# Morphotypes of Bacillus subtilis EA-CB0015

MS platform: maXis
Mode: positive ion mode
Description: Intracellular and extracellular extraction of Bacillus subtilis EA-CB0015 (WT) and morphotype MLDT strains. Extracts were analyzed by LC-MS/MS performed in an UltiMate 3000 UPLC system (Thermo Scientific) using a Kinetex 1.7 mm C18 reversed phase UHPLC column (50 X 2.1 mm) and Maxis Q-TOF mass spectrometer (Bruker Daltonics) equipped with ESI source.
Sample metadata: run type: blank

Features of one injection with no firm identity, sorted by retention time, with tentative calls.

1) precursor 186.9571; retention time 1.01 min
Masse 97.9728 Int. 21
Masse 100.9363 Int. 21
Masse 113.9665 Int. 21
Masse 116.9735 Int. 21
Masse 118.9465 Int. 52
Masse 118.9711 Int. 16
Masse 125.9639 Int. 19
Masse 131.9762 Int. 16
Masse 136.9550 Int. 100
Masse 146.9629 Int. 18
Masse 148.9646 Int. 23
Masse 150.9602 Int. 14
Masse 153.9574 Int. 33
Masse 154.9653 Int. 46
Likely inorganic or metal-containing ion.

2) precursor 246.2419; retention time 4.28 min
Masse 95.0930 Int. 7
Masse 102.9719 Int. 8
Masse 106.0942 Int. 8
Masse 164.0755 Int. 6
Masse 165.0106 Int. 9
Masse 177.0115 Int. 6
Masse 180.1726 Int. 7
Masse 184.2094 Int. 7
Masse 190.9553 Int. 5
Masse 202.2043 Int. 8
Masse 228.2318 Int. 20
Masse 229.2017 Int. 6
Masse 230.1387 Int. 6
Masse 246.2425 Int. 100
Tentative composition C14H32NO2+.

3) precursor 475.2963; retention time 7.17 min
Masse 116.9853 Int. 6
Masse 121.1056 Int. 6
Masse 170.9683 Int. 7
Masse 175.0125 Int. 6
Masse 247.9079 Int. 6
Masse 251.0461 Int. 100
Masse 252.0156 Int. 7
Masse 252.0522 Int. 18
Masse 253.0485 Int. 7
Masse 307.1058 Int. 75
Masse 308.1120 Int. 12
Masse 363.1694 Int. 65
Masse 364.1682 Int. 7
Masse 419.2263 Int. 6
Composition C28H44O4P+; not identified further. A better scan would help confirm this.

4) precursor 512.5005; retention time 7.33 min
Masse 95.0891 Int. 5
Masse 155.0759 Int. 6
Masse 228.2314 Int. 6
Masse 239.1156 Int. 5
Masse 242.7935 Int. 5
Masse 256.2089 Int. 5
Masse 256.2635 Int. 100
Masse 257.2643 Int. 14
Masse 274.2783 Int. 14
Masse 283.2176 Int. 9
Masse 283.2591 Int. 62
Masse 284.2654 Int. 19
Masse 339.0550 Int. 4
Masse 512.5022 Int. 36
Tentative composition C32H66NO3+. A better scan would help confirm this.

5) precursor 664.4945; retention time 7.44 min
Masse 109.1049 Int. 18
Masse 111.1170 Int. 7 (C8H15+)
Masse 123.1219 Int. 12
Masse 125.1394 Int. 10
Masse 179.0666 Int. 7
Masse 207.2068 Int. 11
Masse 225.2249 Int. 7
Masse 248.2402 Int. 7 (C17H30N+)
Masse 268.2622 Int. 14 (C17H34NO+)
Masse 523.4712 Int. 100 (C33H63O4+)
Masse 524.4773 Int. 37
Masse 525.4809 Int. 12
Masse 535.7080 Int. 7
Masse 622.0334 Int. 54
Likely formula C35H70NO8P ([M+H]+, ion C35H71NO8P+).

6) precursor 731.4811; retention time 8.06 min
Masse 118.0915 Int. 5
Masse 141.0880 Int. 6 (C6H14NaO2+)
Masse 163.0760 Int. 7 (C10H11O2+)
Masse 178.0247 Int. 6
Masse 184.0774 Int. 10
Masse 184.8810 Int. 6
Masse 194.9735 Int. 7
Masse 195.0031 Int. 100 (C3H9NaO6P+)
Masse 477.2838 Int. 5 (C20H46O10P+)
Masse 537.4859 Int. 11
Masse 538.4799 Int. 6
Masse 559.4733 Int. 11
Masse 565.5281 Int. 6
Masse 731.4822 Int. 6 (precursor)
Likely formula C37H73O10P ([M+Na]+, ion C37H73NaO10P+).

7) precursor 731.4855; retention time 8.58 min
Masse 97.0884 Int. 8
Masse 97.1040 Int. 7
Masse 124.1263 Int. 6
Masse 176.9894 Int. 10
Masse 182.9514 Int. 6
Masse 195.0030 Int. 100 (C3H9NaO6P+)
Masse 210.9774 Int. 6
Masse 305.1202 Int. 6
Masse 471.4836 Int. 7
Masse 537.4885 Int. 9
Masse 538.4926 Int. 12
Masse 539.4822 Int. 6
Masse 551.5132 Int. 6
Masse 731.4910 Int. 10 (precursor)
Likely formula C37H73O10P ([M+Na]+, ion C37H73NaO10P+).

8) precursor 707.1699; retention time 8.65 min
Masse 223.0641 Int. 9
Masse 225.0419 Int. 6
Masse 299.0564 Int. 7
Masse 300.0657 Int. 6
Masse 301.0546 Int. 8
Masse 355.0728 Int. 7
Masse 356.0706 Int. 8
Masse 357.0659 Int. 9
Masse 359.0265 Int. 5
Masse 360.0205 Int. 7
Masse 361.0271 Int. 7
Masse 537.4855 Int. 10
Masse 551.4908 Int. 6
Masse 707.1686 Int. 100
Likely siloxane background ion. A better scan would help confirm this.

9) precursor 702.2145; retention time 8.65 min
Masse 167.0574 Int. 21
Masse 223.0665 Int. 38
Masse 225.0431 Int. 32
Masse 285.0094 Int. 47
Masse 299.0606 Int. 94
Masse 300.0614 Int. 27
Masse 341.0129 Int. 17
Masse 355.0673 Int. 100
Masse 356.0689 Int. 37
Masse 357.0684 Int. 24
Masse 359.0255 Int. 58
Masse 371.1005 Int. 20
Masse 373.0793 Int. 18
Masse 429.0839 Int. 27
Likely siloxane background ion.

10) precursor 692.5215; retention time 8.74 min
Masse 109.1021 Int. 8 (C8H13+)
Masse 123.1179 Int. 15 (C9H15+)
Masse 137.1342 Int. 10 (C10H17+)
Masse 190.9013 Int. 29
Masse 209.0816 Int. 9 (C11H13O4+)
Masse 353.2956 Int. 8
Masse 413.1574 Int. 6
Masse 523.3954 Int. 15
Masse 523.4686 Int. 100
Masse 524.4627 Int. 12
Masse 537.4838 Int. 55
Masse 538.4894 Int. 15
Masse 551.5041 Int. 15 (C35H67O4+)
Masse 552.5114 Int. 11
Likely formula C37H74NO8P ([M+H]+, ion C37H75NO8P+). Class: Glycerophospholipids.

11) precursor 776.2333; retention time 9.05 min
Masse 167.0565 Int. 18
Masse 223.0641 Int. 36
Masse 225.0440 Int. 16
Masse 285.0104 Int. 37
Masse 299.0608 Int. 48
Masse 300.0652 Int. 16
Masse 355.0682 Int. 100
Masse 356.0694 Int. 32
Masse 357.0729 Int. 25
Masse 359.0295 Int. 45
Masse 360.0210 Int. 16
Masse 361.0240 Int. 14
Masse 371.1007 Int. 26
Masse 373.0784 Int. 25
Likely siloxane background ion.

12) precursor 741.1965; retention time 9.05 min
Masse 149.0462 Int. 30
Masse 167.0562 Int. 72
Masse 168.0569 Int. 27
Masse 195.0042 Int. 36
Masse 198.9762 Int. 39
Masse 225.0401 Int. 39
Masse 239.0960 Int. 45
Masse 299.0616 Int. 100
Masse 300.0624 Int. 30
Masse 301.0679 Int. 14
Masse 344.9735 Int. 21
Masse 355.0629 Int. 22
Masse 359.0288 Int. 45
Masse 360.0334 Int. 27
Likely siloxane background ion. A better scan would help confirm this.

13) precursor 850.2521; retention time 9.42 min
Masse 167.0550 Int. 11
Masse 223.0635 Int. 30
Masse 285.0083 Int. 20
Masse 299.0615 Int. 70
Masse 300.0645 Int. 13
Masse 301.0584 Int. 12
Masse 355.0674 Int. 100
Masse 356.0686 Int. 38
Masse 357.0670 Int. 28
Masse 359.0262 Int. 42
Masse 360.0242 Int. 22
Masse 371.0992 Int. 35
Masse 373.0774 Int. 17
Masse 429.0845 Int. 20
Likely siloxane background ion.

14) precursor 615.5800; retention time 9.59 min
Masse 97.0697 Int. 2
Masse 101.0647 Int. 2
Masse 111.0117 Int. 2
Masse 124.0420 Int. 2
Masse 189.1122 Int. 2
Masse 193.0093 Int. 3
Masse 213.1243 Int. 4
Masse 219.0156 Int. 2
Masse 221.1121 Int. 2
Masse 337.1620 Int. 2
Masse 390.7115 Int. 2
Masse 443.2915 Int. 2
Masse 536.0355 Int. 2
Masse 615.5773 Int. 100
Composition C38H76N2NaO2+; not identified further. Another ion of the same compound would help confirm this.

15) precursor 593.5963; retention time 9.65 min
Masse 282.2758 Int. 3
Masse 309.3249 Int. 12 (C20H41N2+)
Masse 310.3094 Int. 100 (C20H40NO+)
Masse 311.3109 Int. 21
Masse 312.3148 Int. 2
Masse 327.3360 Int. 15 (C20H43N2O+)
Masse 328.3424 Int. 4
Masse 329.3423 Int. 2
Masse 338.3287 Int. 1
Masse 338.3519 Int. 1
Masse 591.2980 Int. 1
Likely CCCCCCCCCCCCCCCCCC(=O)NCCNC(=O)CCCCCCCCCCCCCCCCC or a close isomer (C38H76N2O2, [M+H]+).
Structure candidates for C38H76N2O2 [M+H]+, most likely first: CCCCCCCCCCCCCCCCCC(=O)NCCNC(=O)CCCCCCCCCCCCCCCCC, p=0.75; something else, p=0.25

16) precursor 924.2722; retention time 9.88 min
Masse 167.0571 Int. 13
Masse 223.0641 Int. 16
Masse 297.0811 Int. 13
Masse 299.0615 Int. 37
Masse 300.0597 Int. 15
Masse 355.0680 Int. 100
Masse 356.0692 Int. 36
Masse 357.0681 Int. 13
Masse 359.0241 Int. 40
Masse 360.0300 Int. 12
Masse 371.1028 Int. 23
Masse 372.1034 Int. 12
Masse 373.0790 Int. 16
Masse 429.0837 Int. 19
Likely siloxane background ion.

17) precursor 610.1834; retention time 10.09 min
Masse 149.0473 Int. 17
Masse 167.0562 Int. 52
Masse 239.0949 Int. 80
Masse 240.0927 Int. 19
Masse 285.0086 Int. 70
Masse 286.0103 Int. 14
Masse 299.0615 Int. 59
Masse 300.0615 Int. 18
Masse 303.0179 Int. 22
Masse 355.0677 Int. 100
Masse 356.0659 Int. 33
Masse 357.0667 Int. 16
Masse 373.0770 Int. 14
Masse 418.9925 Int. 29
Likely siloxane background ion.

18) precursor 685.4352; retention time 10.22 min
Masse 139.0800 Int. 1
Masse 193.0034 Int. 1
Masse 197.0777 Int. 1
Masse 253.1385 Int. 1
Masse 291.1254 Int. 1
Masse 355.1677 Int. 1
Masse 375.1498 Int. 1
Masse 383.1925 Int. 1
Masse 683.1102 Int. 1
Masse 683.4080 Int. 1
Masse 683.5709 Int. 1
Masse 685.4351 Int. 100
Composition C42H63NaO4P+; not identified further. Another ion of the same compound would help confirm this.

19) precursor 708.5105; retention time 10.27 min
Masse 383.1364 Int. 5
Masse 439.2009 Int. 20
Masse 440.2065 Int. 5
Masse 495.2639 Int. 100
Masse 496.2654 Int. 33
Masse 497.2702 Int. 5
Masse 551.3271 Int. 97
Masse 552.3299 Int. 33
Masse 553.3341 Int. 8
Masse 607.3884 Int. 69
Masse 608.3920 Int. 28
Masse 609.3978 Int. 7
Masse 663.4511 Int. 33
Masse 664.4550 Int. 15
Mass differences fit C2H7N to 663.4511. Formula candidates: C37H75NO9P+ (90% of fragment height). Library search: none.

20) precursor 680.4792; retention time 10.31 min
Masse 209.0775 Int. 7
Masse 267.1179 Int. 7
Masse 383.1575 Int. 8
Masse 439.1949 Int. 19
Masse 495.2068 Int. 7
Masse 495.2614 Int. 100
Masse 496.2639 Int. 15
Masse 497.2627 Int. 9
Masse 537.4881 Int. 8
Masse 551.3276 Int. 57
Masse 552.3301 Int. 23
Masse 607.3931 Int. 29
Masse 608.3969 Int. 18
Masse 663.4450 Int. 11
Tentative composition C42H67NO4P+.

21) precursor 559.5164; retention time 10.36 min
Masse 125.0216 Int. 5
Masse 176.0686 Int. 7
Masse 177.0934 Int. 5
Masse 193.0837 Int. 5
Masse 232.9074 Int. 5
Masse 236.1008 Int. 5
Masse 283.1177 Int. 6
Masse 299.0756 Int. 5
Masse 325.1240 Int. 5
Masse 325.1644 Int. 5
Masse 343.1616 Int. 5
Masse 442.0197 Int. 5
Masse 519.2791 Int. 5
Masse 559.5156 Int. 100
Composition C34H68N2NaO2+; not identified further. Another ion of the same compound would help confirm this.

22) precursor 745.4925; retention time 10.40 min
Masse 176.9971 Int. 4
Masse 195.0032 Int. 100 (C3H9NaO6P+)
Masse 196.0099 Int. 10
Masse 221.1136 Int. 8 (C11H18NaO3+)
Masse 223.0956 Int. 4
Masse 237.1116 Int. 4
Masse 311.0723 Int. 4
Masse 387.1901 Int. 4
Masse 551.4999 Int. 11
Masse 560.5185 Int. 4
Masse 573.4769 Int. 5
Masse 685.4230 Int. 4
Masse 686.4418 Int. 6
Masse 743.6414 Int. 4
Tentative composition C38H75NaO10P+.

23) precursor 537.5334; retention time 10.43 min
Masse 254.2445 Int. 2
Masse 256.2641 Int. 1
Masse 281.2933 Int. 12
Masse 282.2776 Int. 100 (C18H36NO+)
Masse 283.2822 Int. 17
Masse 284.2855 Int. 1
Masse 299.3049 Int. 13 (C18H39N2O+)
Masse 300.3100 Int. 3
Masse 310.3075 Int. 1
Tentatively N-[2-(hexadecanoylamino)ethyl]hexadecanamide, CCCCCCCCCCCCCCCC(=O)NCCNC(=O)CCCCCCCCCCCCCCC or a related isomer (C34H68N2O2, [M+H]+).
Structure candidates for C34H68N2O2 [M+H]+, most likely first: N-[2-(hexadecanoylamino)ethyl]hexadecanamide, CCCCCCCCCCCCCCCC(=O)NCCNC(=O)CCCCCCCCCCCCCCC, p=0.68; something else, p=0.32

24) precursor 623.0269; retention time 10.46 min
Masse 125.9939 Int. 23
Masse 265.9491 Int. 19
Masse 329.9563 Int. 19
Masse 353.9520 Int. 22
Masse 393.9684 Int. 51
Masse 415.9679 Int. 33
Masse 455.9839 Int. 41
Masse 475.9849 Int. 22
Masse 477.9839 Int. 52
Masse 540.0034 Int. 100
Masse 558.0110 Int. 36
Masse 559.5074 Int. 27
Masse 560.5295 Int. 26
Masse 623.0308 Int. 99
Likely inorganic or metal-containing ion. A better scan would help confirm this.

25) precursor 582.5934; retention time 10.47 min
Masse 181.0823 Int. 1
Masse 281.2933 Int. 12 (C18H37N2+)
Masse 282.2792 Int. 100 (C18H36NO+)
Masse 283.2816 Int. 14
Masse 284.2874 Int. 2
Masse 296.2958 Int. 1
Masse 299.3036 Int. 24
Masse 299.3547 Int. 1
Masse 300.3064 Int. 7
Masse 310.3115 Int. 1
Masse 537.5367 Int. 4 (C34H69N2O2+ loss of C2H7N)
Masse 538.5373 Int. 3
Likely N-[2-(hexadecanoylamino)ethyl]octadecanamide, CCCCCCCCCCCCCCCCCC(=O)NCCNC(=O)CCCCCCCCCCCCCCC or a close isomer (C36H72N2O2, [M+NH4]+).
Structure candidates for C36H72N2O2 [M+NH4]+, most likely first: N-[2-(hexadecanoylamino)ethyl]octadecanamide, CCCCCCCCCCCCCCCCCC(=O)NCCNC(=O)CCCCCCCCCCCCCCC, p=0.71; something else, p=0.29

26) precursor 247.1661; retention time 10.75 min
Masse 107.0639 Int. 5
Masse 124.0887 Int. 100 (C6H10N3+)
Masse 125.0915 Int. 10
Masse 147.9635 Int. 6
Masse 148.0866 Int. 13 (C8H10N3+ loss of C4H9N3)
Masse 151.0743 Int. 5
Masse 165.1125 Int. 7 (C8H13N4+ loss of C4H6N2)
Masse 192.1445 Int. 6
Masse 206.1445 Int. 11
Masse 218.0065 Int. 7
Tentative composition C12H19N6+.

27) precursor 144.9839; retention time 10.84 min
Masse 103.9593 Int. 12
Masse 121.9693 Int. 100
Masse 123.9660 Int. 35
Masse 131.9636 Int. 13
Tentative composition C5H2N2NaS+. A better scan would help confirm this. Much of the strong signal is not assigned to this ion.

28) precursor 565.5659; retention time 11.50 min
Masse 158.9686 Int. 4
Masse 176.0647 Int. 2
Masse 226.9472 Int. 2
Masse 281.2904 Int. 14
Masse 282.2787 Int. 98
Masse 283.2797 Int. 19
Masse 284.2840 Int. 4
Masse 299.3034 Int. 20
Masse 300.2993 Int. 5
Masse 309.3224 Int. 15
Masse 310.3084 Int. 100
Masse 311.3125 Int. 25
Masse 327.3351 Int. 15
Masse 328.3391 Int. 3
Composition C36H73N2O2+; not identified further. A better scan would help confirm this.

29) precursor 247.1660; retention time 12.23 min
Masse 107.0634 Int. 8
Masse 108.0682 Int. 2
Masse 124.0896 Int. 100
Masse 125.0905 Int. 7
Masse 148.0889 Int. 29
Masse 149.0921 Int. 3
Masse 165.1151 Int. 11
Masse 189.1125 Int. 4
Tentative composition C12H19N6+. A better scan would help confirm this. Much of the strong signal is not assigned to this ion.
